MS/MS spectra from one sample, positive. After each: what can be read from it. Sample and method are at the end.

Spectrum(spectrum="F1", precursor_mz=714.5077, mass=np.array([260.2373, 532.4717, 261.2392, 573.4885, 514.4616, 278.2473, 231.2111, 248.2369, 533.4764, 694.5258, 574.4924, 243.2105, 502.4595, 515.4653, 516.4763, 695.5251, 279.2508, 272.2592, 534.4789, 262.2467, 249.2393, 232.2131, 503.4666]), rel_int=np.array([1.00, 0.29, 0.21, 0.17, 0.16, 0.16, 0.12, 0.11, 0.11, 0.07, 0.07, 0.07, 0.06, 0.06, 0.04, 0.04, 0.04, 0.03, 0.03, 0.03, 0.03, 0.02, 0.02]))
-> Likely formula C39H72NO8P ([M+H]+, ion C39H73NO8P+). Class: Glycerophospholipids. Elutes at 9.5 min.
Peak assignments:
  573.4885 C37H65O4+ loss of C2H8NO4P
  532.4717 C34H62NO3+ loss of C5H11O5P
  516.4763 C34H62NO2+ loss of C5H11O6P
  514.4616 C34H60NO2+
  278.2473 C18H32NO+
  260.2373 C18H30N+
  248.2369 C17H30N+
  243.2105 C18H27+
  231.2111 C17H27+

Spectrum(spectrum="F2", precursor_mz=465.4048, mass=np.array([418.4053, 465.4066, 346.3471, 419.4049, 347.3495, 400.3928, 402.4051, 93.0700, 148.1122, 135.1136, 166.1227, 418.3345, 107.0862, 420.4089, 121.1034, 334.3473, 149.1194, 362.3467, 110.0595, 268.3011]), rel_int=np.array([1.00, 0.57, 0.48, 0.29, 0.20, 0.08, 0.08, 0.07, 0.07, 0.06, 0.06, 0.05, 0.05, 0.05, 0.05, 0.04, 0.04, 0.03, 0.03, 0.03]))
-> Ranked ion formulas (unconfirmed): C28H53N2O3+ (score 0.79, explains 65%). Top candidate: [M+H]+ of C28H52N2O3. If C28H53N2O3+: fragment formulas: 346.3471 C24H44N+, 166.1227 C10H16NO+, 148.1122 C10H14N+, 135.1136 C5H15N2O2+, 107.0862 C8H11+, 93.0700 C7H9+. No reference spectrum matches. Elutes at 10.0 min.

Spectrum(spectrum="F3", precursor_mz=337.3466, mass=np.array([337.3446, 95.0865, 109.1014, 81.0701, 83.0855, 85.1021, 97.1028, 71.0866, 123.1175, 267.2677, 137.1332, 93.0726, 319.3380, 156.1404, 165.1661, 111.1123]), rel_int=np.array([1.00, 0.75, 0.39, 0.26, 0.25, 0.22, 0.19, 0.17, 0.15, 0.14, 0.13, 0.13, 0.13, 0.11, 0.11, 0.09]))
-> By mass alone: 137.1332 C10H17+, 123.1175 C9H15+, 109.1014 C8H13+, 83.0855 C6H11+, 81.0701 C6H9+. Formula: undetermined. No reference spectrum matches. Elutes at 10.1 min.

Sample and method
Source given for the study: food metagenome
Instrument: maXis
Run details: extract: ethanol-water; material: beverage; method: C18 reverse phase, positive ESI, maXis Impact HD
Dataset: GFOP - Food - Plate1-26;28
Keywords: Food, Global FoodOmics, GFOP, Beverage
MassIVE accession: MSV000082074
